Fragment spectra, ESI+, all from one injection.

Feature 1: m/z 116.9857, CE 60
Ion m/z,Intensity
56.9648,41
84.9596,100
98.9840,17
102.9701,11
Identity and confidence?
Reads as inorganic or metal-containing ion. Eluted at 4.9 min.

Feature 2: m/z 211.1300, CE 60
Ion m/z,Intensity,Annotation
57.0335,4,
65.0385,5,C5H5+
67.0541,5,C5H7+
69.0697,3,
71.0490,4,
79.0542,8,C6H7+
81.0697,5,C6H9+
91.0541,100,C7H7+
93.0698,6,C7H9+
95.0490,6,C6H7O+
95.0854,5,C7H11+
105.0447,3,
105.0698,5,C8H9+
107.0854,4,
119.0853,8,C9H11+
123.0439,6,
133.1009,8,C10H13+
137.0595,3,
167.0704,6,
179.0700,5,
193.0861,3,
211.1302,70,C10H20NaO3+ precursor
Annotation?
Tentative composition C10H20NaO3+. Eluted at 4.9 min.

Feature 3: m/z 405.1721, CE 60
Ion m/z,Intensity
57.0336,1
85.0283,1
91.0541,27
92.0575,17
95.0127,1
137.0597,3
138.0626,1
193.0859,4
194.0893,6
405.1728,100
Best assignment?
Small ions: 137.0597 C8H9O2+, 91.0541 C7H7+. Often a marker: 91.0541 (benzyl or tropylium); isomers are possible. No confident formula. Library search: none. Eluted at 4.9 min.

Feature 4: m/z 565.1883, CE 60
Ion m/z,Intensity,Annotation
185.0421,15,C6H10NaO5+
205.0473,19,C9H10NaO4+
206.0547,17,C9H11NaO4+•
368.1073,100,C15H21NaO9+•
369.1152,9,C15H22NaO9+
385.1240,4,
403.1359,26,C19H24NaO8+
565.1882,76,C25H34NaO13+ precursor
Annotation?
Ion C25H34NaO13+, likely [M+Na]+ of C25H34O13; structure open. Eluted at 4.7 min.
Ranked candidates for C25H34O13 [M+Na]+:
  COc1cc(C(O)C(CO)Oc2c(O)cc(CCCO)cc2OC2OC(CO)C(O)C(O)C2O)ccc1O 13%
  not listed 87%

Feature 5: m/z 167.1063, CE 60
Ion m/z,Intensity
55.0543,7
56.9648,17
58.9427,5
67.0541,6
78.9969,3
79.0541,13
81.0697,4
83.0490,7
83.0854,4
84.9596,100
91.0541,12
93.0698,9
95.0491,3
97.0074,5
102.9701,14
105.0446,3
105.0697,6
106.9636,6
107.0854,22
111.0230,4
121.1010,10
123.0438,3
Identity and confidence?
Tentative composition C10H15O2+. May be an in-source fragment. Much of the strong signal is not assigned to this ion. The spectrum may be mixed. Eluted at 4.7 min.

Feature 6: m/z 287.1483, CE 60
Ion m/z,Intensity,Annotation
65.0384,3,
77.0384,5,C6H5+
78.0463,13,C6H6+•
79.0541,20,C6H7+
91.0541,18,C7H7+
95.0490,12,C6H7O+
103.0541,18,C8H7+
105.0446,10,
105.0698,10,C8H9+
106.0411,3,
107.0490,70,C7H7O+
115.0541,8,C9H7+
118.0650,3,
120.0569,4,
122.0361,5,
123.0439,15,C7H7O2+
124.0517,5,
135.0803,14,C9H11O+
137.0594,3,
151.0389,3,
152.0467,3,
163.0751,34,
167.0701,100,C9H11O3+
180.0780,3,
193.0859,4,
195.1015,24,C11H15O3+
211.0961,4,
213.1120,8,C11H17O4+
Best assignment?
[M+H]+ of C14H22O6; a weak lead is COc1cc(CCCO)cc(OC)c1OC(CO)CO or something close to it. Eluted at 4.7 min.
Ranked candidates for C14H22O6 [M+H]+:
  COc1cc(CCCO)cc(OC)c1OC(CO)CO 37%
  not listed 63%

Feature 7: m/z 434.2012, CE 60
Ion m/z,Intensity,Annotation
57.0335,14,C3H5O+
61.0284,3,
69.0334,8,C4H5O+
71.0490,80,C4H7O+
73.0283,6,C3H5O2+
75.0440,5,C3H7O2+
83.0490,7,C5H7O+
85.0283,100,C4H5O2+
91.0541,28,C7H7+
97.0283,8,C5H5O2+
105.0697,3,
111.0441,4,
127.0388,5,C6H7O3+
129.0544,27,C6H9O3+
145.0496,4,
147.0651,6,C6H11O4+
What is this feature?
[M+NH4]+ of C19H28O10; a weak lead is CC1OC(OC2C(OCc3ccccc3)OC(CO)C(O)C2O)C(O)C(O)C1O or something close to it. Class: Organooxygen compounds. Eluted at 4.9 min.
Ranked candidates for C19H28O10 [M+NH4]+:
  hydrangeifolin I, CC1OC(OCC2OC(OCc3ccccc3)C(O)C(O)C2O)C(O)C(O)C1O 15%
  CC1OC(OC2C(OCc3ccccc3)OC(CO)C(O)C2O)C(O)C(O)C1O 12%
  not listed 73%

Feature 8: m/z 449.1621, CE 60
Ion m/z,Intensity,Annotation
67.0541,1,C5H7+
79.0542,1,C6H7+
91.0540,1,C7H7+
103.0541,1,C8H7+
105.0447,1,
105.0699,1,C8H9+
107.0493,3,C7H7O+
123.0441,1,C7H7O2+
135.0800,1,C9H11O+
163.0754,1,C10H11O2+
167.0700,5,C9H11O3+
192.0388,1,
195.1014,1,C11H15O3+
213.0726,1,C8H14NaO5+
213.1119,2,C11H17O4+
259.0795,1,C9H16NaO7+
277.0903,1,
301.0905,1,
319.0996,2,C11H20NaO9+
357.1154,1,C14H22NaO9+
389.1412,5,C15H26NaO10+
449.1625,100,C17H30NaO12+ precursor
Annotation?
Ion C17H30NaO12+, likely [M+Na]+ of C17H30O12; structure open. Eluted at 4.7 min.

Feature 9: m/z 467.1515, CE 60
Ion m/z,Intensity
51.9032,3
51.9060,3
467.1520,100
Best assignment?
The ion is C20H28NaO11+. A better scan would help confirm this. Eluted at 4.7 min.

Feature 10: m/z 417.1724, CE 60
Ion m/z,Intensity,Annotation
89.0593,1,C4H9O2+
91.0539,1,C7H7+
123.0441,1,C7H7O2+
127.0385,1,C6H7O3+
139.0390,1,C7H7O3+
271.1151,6,C11H20NaO6+
417.1727,100,C17H30NaO10+ precursor
Identity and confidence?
Ion C17H30NaO10+, likely [M+Na]+ of C17H30O10; structure open. Class: Fatty Acyls. Eluted at 4.8 min.
Ranked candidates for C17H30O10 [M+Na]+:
  C=C(C)CCOC1OC(CO)C(OC2OC(C)C(O)C(O)C2O)C(O)C1O 21%
  C=C(C)CCOC1OC(COC2OC(C)C(O)C(O)C2O)C(O)C(O)C1O (in silico) 13%
  not listed 66%

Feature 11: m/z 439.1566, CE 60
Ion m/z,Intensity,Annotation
109.7885,2,
293.0997,6,C13H18NaO6+
439.1571,100,C19H28NaO10+ precursor
What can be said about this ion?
Tentative composition C19H28NaO10+. A better scan would help confirm this. Eluted at 4.9 min.

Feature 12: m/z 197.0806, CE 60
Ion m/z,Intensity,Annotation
77.0384,10,C6H5+
79.0540,6,C6H7+
95.0490,30,C6H7O+
105.0334,100,C7H5O+
105.0442,31,
Annotation?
Tentatively 2,3-dihydroxypropyl benzoate, O=C(OCC(O)CO)c1ccccc1 (C10H12O4, [M+H]+). Class: Benzene and substituted derivatives. Eluted at 4.8 min.
Ranked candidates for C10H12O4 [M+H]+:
  2,3-dihydroxypropyl benzoate, O=C(OCC(O)CO)c1ccccc1 54%
  not listed 46%

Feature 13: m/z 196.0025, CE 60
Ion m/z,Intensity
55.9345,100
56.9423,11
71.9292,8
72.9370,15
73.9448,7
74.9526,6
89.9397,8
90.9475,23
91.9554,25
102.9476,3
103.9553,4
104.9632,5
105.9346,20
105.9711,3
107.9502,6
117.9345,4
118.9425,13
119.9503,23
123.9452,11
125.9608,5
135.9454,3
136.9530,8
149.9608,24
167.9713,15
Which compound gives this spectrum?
Reads as inorganic or metal-containing ion. Eluted at 4.8 min.

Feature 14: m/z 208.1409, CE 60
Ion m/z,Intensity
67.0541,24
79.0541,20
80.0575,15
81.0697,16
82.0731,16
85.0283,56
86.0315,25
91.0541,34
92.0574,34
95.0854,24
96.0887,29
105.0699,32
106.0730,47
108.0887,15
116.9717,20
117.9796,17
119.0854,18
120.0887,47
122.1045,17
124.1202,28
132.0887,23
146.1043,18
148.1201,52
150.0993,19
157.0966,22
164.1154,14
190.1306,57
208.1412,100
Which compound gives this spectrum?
The ion is C13H19O2+. What was isolated is the M+1 isotope of that ion. Eluted at 4.7 min.

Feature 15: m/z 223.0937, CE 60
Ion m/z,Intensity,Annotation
69.0334,3,C4H5O+
69.0702,3,C5H9+
78.0463,4,C6H6+•
79.0540,6,C6H7+
85.0285,4,C4H5O2+
91.0541,10,C7H7+
93.0332,3,C6H5O+
95.0490,3,C6H7O+
103.0543,4,C8H7+
105.0442,3,
105.0696,5,C8H9+
115.0541,6,C9H7+
117.0695,5,C9H9+
123.0444,5,C7H7O2+
123.0807,3,C8H11O+
129.0691,3,C10H9+
134.0361,9,
145.0648,5,C10H9O+
148.0516,3,
162.0314,14,
163.0755,6,C10H11O2+
163.1116,4,
177.0542,3,
179.0337,4,
190.0267,6,
207.0292,5,
208.0367,7,
223.0939,100,C10H16NaO4+ precursor
Identity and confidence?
Ion C10H16NaO4+, likely [M+Na]+ of C10H16O4; structure open. Eluted at 4.9 min.

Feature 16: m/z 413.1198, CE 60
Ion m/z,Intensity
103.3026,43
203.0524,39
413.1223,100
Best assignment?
Tentative composition C20H22NaO8+. A better scan would help confirm this. Eluted at 4.9 min.

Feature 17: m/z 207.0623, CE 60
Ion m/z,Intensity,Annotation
65.0385,9,C5H5+
67.0541,44,C5H7+
69.0334,11,C4H5O+
79.0541,32,C6H7+
81.0697,27,C6H9+
91.0541,63,C7H7+
93.0698,21,C7H9+
95.0490,26,C6H7O+
95.0854,22,C7H11+
105.0446,10,
105.0698,54,C8H9+
107.0489,13,C7H7O+
107.0854,25,
109.0647,44,C7H9O+
109.1010,23,
117.0697,9,
119.0854,47,
121.0647,9,C8H9O+
121.1010,12,
122.0725,10,C8H10O+•
123.0802,30,C8H11O+
133.1010,14,
135.0803,14,
137.0960,100,
147.1167,23,
149.0959,19,
161.1323,16,
189.1272,13,
Annotation?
Ion C9H12NaO4+, likely [M+Na]+ of C9H12O4; structure open. Class: Phenols. This ion alone may not settle the call. The spectrum may be mixed. Eluted at 4.9 min.

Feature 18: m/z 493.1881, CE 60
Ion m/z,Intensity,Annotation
321.1154,1,C11H22NaO9+
363.1255,2,C13H24NaO10+
433.1673,4,C17H30NaO11+
493.1889,100,C19H34NaO13+ precursor
Annotation?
Ion C19H34NaO13+, likely [M+Na]+ of C19H34O13; structure open. Eluted at 4.8 min.

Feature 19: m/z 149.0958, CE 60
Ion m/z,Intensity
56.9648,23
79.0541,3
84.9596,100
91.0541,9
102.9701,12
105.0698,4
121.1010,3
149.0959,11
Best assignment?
Tentative composition C10H13O+. Much of the strong signal is not assigned to this ion. The spectrum may be mixed. Eluted at 4.7 min.

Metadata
Instrument: Thermo Q Exactive Orbitrap
Method: positive mode
Run type: pooled QC
This injection: material: Plant; chromatography: Reversed phase; ACQUITY UPLC BEH C18 (100 x 2.1mm,1.7um)
Dataset: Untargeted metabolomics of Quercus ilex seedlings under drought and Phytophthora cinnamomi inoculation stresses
